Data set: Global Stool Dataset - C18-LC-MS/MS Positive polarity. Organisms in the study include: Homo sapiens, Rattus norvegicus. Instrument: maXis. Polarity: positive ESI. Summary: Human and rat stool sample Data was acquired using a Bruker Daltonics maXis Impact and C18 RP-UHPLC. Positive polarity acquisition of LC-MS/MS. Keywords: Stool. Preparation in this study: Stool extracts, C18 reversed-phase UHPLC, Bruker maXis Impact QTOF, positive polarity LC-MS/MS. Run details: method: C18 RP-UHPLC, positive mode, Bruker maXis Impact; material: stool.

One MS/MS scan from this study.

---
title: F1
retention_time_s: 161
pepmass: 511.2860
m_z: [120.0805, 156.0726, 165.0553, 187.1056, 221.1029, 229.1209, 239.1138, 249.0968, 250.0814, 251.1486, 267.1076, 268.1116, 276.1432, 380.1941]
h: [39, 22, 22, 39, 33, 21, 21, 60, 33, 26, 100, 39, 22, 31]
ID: Small ions: 120.0805 C8H10N+. Commonly read as 120.0805 (phenylalanine immonium), though other structures fit.
